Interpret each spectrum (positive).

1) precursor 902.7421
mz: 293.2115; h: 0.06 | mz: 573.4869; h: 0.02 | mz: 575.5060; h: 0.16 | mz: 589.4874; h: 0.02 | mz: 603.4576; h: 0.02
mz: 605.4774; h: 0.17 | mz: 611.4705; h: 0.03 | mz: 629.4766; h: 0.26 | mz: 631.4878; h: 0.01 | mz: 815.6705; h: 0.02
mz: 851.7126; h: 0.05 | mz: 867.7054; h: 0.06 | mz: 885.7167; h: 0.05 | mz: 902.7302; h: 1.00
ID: Ion formula probably C55H100NO8+. It comes off at 8.7 min.
Peak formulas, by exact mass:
- 885.7167 C55H97O8+ (loss of NH3)
- 867.7054 C55H95O7+ (loss of H2O + NH3)
- 629.4766 C39H65O6+
- 605.4774 C37H65O6+
- 589.4874 C37H65O5+
- 575.5060 C37H67O4+
- 573.4869 C37H65O4+
- 293.2115 C18H29O3+

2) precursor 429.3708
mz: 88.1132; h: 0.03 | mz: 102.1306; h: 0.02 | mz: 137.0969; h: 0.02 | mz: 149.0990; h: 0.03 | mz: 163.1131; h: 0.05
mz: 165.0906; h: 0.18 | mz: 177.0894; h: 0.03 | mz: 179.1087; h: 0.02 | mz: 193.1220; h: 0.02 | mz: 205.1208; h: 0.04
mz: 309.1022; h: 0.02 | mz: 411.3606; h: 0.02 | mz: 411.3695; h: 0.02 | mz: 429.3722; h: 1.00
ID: Ion formula probably C29H49O2+. It comes off at 8.7 min.
Peak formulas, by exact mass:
- 429.3722 C29H49O2+ (precursor)
- 411.3606 C29H47O+ (loss of H2O)
- 193.1220 C12H17O2+
- 165.0906 C10H13O2+
- 163.1131 C11H15O+
- 137.0969 C9H13O+

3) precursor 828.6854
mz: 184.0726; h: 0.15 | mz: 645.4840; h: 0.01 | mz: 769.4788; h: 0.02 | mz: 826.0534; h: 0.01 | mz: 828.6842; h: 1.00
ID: Likely formula C48H94NO7P ([M+H]+, ion C48H95NO7P+). Likely class: Glycerophospholipids. It comes off at 8.8 min.
Peak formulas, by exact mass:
- 828.6842 C48H95NO7P+ (precursor)
- 645.4840 C36H70O7P+
- 184.0726 C5H15NO4P+

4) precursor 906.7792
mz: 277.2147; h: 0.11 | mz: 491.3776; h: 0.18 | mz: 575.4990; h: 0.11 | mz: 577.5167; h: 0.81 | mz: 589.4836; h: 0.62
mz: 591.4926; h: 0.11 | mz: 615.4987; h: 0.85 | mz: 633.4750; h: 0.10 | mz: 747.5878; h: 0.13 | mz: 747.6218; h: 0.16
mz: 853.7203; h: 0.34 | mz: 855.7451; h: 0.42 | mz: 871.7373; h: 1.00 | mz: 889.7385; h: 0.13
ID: Ion formula probably C55H104NO8+. It comes off at 8.8 min.
Peak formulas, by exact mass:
- 871.7373 C55H99O7+ (loss of H2O + NH3)
- 589.4836 C37H65O5+
- 577.5167 C37H69O4+
- 491.3776 C33H49NO2+•

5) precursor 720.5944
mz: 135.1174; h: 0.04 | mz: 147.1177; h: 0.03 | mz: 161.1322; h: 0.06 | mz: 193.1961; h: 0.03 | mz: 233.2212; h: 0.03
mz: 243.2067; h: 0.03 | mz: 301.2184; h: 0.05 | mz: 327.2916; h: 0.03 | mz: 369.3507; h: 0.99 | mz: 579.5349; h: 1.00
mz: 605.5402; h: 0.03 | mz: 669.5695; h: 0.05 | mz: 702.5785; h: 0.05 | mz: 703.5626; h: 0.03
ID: Likely formula C47H74O4 ([M+NH4]+, ion C47H78NO4+). This scan alone may not settle the call. It comes off at 8.9 min.
Possible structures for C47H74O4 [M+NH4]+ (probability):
- 43% CCCCCC(O)C=CC1C(=O)C=CC1CC=CCCCC(=O)OC1CCC2(C)C(=CCC3C2CCC2(C)C(C(C)CCCC(C)C)CCC32)C1
- 57% other
Peak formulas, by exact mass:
- 702.5785 C47H76NO3+ (loss of H2O)
- 579.5349 C37H71O4+
- 369.3507 C27H45+
- 301.2184 C20H29O2+
- 161.1322 C12H17+

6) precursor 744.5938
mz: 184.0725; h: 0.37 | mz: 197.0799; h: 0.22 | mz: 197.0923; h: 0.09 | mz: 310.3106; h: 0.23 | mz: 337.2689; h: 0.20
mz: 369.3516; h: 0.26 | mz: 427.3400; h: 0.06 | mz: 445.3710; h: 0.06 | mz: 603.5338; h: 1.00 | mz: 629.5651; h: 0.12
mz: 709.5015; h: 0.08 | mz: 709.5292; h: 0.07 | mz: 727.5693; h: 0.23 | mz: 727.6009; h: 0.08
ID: Ion formula probably C42H83NO7P+. This scan alone may not settle the call. It comes off at 8.9 min.
Peak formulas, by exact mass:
- 727.5693 C42H80O7P+ (loss of NH3)
- 629.5651 C38H78O4P+
- 603.5338 C39H71O4+
- 369.3516 C27H45+
- 310.3106 C20H40NO+
- 197.0799 C10H13O4+
- 184.0725 C5H15NO4P+

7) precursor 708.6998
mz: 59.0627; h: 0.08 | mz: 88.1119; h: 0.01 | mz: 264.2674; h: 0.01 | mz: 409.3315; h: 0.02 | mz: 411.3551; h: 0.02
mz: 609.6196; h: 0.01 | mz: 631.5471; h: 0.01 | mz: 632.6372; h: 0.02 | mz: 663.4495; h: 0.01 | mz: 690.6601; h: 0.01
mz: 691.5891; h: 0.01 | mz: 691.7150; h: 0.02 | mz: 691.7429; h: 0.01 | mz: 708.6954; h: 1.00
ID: Low-mass fragments fit 88.1119 C5H14N+. No formula scored well. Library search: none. It comes off at 8.9 min.

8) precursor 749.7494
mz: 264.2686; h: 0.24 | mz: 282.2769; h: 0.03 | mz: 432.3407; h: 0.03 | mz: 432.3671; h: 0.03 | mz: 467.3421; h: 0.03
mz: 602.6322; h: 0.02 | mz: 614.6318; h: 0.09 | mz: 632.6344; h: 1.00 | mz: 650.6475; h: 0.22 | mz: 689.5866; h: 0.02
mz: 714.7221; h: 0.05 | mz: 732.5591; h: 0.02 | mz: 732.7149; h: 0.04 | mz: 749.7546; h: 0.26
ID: Probably Cer 48:2;O2, C48H93NO3, as [M+NH4]+. It comes off at 8.9 min.
Peak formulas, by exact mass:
- 749.7546 C48H97N2O3+ (precursor)
- 650.6475 C42H84NO3+ (loss of C6H13N)
- 632.6344 C42H82NO2+
- 264.2686 C18H34N+

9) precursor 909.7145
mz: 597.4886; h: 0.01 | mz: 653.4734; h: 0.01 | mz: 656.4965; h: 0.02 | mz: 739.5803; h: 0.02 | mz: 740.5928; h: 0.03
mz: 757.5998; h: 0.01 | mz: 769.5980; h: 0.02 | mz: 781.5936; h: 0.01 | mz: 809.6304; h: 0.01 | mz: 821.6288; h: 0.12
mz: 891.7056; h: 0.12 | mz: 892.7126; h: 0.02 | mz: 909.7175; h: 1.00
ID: Ion formula probably C55H98NaO8+. It comes off at 9.0 min.
Peak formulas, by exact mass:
- 909.7175 C55H98NaO8+ (precursor)
- 892.7126 C55H97NaO7+•
- 891.7056 C55H96NaO7+ (loss of H2O)
- 821.6288 C50H86NaO7+ (loss of C5H12O)
- 809.6304 C49H86NaO7+
- 781.5936 C47H82NaO7+
- 656.4965 C39H69NaO6+•
- 653.4734 C39H66NaO6+

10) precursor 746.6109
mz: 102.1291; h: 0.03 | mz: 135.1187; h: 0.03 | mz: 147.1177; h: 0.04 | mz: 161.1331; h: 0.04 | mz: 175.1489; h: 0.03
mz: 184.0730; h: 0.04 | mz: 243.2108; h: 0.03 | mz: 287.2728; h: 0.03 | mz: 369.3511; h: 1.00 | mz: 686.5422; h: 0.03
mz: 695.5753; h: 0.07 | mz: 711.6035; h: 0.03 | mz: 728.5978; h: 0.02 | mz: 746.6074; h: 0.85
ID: Probably CE 22:6;O2, C49H76O4, as [M+NH4]+. It comes off at 9.0 min.
Peak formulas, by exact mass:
- 746.6074 C49H80NO4+ (precursor)
- 369.3511 C27H45+
- 161.1331 C12H17+
- 147.1177 C11H15+

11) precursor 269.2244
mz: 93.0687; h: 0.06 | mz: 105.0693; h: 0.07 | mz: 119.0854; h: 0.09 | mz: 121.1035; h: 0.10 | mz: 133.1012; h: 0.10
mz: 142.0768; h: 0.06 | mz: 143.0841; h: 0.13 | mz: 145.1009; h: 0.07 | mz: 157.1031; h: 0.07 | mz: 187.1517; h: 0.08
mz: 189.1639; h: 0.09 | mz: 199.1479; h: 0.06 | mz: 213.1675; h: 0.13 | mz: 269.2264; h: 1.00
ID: The ion is C20H29+. This scan alone may not settle the call. It comes off at 9.1 min.

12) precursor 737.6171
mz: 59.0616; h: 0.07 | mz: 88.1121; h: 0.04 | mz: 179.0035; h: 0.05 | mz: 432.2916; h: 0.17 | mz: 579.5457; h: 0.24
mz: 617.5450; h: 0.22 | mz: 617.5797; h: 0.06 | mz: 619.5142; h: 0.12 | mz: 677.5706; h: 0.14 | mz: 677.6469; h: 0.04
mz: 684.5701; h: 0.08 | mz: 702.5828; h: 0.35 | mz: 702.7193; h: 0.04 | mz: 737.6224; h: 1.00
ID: Losses from the precursor: H2O + NH3 to 702.5828. Low-mass fragments fit 88.1121 C5H14N+, 59.0616 C2H7N2+. No formula scored well. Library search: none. It comes off at 9.1 min.

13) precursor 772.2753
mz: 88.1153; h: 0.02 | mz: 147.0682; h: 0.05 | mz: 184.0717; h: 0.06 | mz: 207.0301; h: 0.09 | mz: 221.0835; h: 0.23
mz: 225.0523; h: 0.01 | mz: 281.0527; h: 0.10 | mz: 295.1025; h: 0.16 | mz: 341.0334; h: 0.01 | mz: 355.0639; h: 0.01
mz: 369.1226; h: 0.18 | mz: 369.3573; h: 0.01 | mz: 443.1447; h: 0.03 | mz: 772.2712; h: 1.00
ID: Likely siloxane background ion. It comes off at 9.1 min.

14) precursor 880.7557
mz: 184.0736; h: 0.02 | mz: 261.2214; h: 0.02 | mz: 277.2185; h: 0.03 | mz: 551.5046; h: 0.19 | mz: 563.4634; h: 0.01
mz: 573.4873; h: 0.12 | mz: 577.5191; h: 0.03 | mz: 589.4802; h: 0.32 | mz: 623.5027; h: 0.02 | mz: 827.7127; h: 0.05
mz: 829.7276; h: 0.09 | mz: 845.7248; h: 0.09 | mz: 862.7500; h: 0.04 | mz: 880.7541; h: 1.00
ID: Losses from the precursor: H2O to 862.7500. No formula scored well. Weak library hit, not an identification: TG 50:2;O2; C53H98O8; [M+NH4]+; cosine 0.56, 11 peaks. It comes off at 9.1 min.

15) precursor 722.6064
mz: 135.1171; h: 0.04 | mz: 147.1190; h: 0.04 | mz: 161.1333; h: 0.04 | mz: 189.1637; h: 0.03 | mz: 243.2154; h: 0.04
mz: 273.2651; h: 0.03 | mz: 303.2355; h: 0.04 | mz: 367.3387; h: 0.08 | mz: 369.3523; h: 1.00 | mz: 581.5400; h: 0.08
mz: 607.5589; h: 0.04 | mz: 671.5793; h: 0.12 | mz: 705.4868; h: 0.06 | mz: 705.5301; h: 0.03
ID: Ion formula probably C47H80NO4+. It comes off at 9.1 min.
Peak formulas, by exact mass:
- 369.3523 C27H45+
- 367.3387 C27H43+
- 161.1333 C12H17+

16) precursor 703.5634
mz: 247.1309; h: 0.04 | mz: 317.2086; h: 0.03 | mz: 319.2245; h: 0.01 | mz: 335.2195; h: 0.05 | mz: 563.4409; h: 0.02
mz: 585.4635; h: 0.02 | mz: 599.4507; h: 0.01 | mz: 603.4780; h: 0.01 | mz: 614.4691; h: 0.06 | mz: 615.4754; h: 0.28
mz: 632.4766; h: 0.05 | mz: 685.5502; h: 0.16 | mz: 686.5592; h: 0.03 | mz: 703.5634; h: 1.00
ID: Probably CE 18:2;O2, C45H76O4, as [M+Na]+. Another ion of the same compound would help confirm this. It comes off at 9.2 min.
Peak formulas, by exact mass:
- 703.5634 C45H76NaO4+ (precursor)
- 686.5592 C45H75NaO3+•
- 685.5502 C45H74NaO3+ (loss of H2O)
- 632.4766 C40H65NaO4+•
- 615.4754 C40H64NaO3+ (loss of C5H12O)
- 585.4635 C39H62NaO2+
- 563.4409 C36H60NaO3+
- 335.2195 C18H32NaO4+
- 317.2086 C18H30NaO3+
- 247.1309 C13H20NaO3+

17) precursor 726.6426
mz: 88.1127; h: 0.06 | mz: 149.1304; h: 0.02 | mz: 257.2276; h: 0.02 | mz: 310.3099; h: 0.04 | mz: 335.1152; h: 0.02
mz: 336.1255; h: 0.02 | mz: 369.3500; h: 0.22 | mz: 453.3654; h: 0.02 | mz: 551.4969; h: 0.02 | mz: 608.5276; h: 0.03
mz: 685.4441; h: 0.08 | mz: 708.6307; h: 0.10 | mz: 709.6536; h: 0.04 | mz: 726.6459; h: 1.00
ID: Losses from the precursor: H2O to 708.6307. Low-mass fragments fit 88.1127 C5H14N+. No formula scored well. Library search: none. It comes off at 9.2 min.

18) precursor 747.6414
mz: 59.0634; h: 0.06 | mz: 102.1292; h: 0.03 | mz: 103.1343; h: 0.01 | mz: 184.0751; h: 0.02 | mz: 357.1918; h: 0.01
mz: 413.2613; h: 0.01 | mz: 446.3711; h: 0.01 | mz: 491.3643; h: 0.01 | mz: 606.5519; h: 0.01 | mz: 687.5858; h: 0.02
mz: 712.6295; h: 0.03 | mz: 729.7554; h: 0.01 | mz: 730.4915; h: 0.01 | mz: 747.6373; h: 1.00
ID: Ion formula probably C49H83N2O3+. Another ion of the same compound would help confirm this. It comes off at 9.2 min.

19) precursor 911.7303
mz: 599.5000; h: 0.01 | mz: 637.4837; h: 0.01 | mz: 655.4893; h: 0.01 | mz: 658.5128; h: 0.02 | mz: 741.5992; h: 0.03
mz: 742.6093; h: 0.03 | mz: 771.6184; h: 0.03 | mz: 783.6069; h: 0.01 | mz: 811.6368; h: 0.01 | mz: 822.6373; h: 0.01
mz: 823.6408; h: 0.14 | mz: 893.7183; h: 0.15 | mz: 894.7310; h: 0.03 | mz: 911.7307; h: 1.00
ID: Ion formula probably C55H100NaO8+. It comes off at 9.2 min.
Peak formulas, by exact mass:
- 911.7307 C55H100NaO8+ (precursor)
- 894.7310 C55H99NaO7+•
- 893.7183 C55H98NaO7+ (loss of H2O)
- 823.6408 C50H88NaO7+ (loss of C5H12O)
- 783.6069 C47H84NaO7+
- 771.6184 C48H83O7+
- 658.5128 C39H71NaO6+•
- 655.4893 C39H68NaO6+
- 637.4837 C39H66NaO5+
- 599.5000 C37H68NaO4+

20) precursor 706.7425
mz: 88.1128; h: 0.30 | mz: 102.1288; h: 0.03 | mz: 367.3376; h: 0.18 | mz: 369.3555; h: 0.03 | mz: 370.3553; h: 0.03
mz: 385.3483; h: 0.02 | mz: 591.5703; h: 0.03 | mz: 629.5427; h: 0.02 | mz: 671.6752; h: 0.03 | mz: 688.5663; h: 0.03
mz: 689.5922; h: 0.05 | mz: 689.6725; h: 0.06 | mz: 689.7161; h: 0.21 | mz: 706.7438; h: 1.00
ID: Losses from the precursor: NH3 to 689.7161. Low-mass fragments fit 102.1288 C6H16N+, 88.1128 C5H14N+. No formula scored well. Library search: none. It comes off at 9.3 min.

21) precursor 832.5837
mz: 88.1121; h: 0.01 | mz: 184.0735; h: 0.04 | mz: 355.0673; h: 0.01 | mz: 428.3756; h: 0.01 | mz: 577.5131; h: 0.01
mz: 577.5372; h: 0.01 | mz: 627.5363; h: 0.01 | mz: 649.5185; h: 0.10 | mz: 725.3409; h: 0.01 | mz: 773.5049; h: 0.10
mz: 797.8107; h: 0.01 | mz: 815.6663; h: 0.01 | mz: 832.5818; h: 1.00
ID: Likely formula C46H84NO8P ([M+Na]+, ion C46H84NNaO8P+). It comes off at 9.4 min.
Peak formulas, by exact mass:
- 832.5818 C46H84NNaO8P+ (precursor)
- 577.5372 C41H69O+
- 428.3756 C25H50NO4+
- 88.1121 C5H14N+

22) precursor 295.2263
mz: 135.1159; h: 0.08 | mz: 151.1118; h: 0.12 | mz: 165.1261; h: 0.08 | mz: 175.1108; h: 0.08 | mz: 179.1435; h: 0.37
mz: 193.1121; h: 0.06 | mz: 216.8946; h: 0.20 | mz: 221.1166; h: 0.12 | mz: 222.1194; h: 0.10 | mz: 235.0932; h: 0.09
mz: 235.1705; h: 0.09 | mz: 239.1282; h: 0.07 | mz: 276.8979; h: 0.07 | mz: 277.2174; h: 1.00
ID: A weak lead: FA 18:3;O, C18H30O3, [M+H]+. It comes off at 9.5 min.
Peak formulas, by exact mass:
- 277.2174 C18H29O2+ (loss of H2O)
- 235.1705 C15H23O2+ (loss of C3H8O)
- 179.1435 C12H19O+
- 151.1118 C10H15O+

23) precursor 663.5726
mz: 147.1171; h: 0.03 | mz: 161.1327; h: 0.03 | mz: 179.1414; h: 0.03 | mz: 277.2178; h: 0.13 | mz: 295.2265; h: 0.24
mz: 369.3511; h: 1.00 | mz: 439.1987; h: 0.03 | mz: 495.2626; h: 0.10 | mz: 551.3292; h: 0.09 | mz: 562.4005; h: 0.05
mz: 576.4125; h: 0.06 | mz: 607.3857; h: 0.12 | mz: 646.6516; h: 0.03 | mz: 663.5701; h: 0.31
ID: Likely formula C45H74O3 ([M+H]+, ion C45H75O3+). Likely class: Steroids and steroid derivatives. It comes off at 9.5 min.
Possible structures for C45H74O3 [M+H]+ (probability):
- 14% CCCCCc1oc(CCCCCCC(=O)OC2CCC3(C)C(=CCC4C3CCC3(C)C(C(C)CCCC(C)C)CCC43)C2)c(C)c1C
- 86% other
Peak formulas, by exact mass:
- 663.5701 C45H75O3+ (precursor)
- 369.3511 C27H45+
- 295.2265 C18H31O3+
- 277.2178 C18H29O2+

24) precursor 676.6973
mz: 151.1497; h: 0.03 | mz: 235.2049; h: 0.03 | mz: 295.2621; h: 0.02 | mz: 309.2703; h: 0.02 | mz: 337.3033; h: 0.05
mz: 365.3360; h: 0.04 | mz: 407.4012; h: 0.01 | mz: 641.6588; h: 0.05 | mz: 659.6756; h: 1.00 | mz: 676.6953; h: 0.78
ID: Ion formula probably C45H90NO2+. It comes off at 9.5 min.
Possible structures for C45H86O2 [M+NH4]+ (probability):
- 16% [(9Z,12Z)-octadeca-9,12-dienyl] heptacosanoate, CCCCCC=CCC=CCCCCCCCCOC(=O)CCCCCCCCCCCCCCCCCCCCCCCCCC
- 5% heptacosyl (9Z,12Z)-octadeca-9,12-dienoate, CCCCCC=CCC=CCCCCCCCC(=O)OCCCCCCCCCCCCCCCCCCCCCCCCCCC
- 79% other
Peak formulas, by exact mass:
- 676.6953 C45H90NO2+ (precursor)
- 659.6756 C45H87O2+ (loss of NH3)
- 641.6588 C45H85O+ (loss of H2O + NH3)

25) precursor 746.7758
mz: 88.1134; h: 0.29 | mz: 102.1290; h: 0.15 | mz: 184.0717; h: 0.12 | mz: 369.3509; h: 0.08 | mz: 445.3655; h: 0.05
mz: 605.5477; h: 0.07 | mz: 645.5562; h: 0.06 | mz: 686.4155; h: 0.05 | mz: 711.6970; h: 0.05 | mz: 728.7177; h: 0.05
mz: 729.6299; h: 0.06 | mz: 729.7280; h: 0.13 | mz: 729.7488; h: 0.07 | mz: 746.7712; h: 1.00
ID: Losses from the precursor: NH3 to 729.7488. Low-mass fragments fit 102.1290 C6H16N+. No formula scored well. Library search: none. It comes off at 9.5 min.

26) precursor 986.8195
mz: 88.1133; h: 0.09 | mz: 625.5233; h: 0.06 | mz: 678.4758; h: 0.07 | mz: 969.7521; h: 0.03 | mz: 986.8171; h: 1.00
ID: Ion formula probably C64H108NO6+. It comes off at 9.6 min.
Peak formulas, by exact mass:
- 986.8171 C64H108NO6+ (precursor)
- 678.4758 C42H64NO6+

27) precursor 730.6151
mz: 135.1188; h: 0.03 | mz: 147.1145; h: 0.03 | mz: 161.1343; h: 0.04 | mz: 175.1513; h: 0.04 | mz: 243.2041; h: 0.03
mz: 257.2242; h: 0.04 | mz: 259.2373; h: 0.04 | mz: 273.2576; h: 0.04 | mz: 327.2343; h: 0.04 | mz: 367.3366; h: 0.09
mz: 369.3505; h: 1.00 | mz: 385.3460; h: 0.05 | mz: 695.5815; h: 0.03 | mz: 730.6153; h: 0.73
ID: Probably CE 22:6;O, C49H76O3, as [M+NH4]+. It comes off at 9.6 min.
Peak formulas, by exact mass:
- 730.6153 C49H80NO3+ (precursor)
- 385.3460 C27H45O+
- 369.3505 C27H45+
- 367.3366 C27H43+
- 273.2576 C20H33+

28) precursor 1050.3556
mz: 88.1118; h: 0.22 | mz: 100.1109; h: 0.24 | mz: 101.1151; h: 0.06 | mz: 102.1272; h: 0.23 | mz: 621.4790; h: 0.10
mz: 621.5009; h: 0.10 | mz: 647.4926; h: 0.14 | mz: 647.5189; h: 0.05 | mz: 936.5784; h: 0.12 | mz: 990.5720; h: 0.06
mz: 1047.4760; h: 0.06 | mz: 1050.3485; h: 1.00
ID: Low-mass fragments fit 102.1272 C6H16N+, 88.1118 C5H14N+. No formula scored well. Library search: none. It comes off at 9.7 min.

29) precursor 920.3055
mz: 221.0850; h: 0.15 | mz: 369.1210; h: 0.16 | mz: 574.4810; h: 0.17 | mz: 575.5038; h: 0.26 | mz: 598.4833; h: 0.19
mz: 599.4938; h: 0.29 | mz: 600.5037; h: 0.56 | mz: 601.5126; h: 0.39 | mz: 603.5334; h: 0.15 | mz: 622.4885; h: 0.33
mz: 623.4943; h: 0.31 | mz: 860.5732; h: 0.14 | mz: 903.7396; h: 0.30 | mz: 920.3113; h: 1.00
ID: Likely siloxane background ion. This scan alone may not settle the call. It comes off at 9.7 min.

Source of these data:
Organism or sample type: Mus musculus
Genotype: db/db
Health: diabetic
Enos background: +/+
Material: plasma
Project: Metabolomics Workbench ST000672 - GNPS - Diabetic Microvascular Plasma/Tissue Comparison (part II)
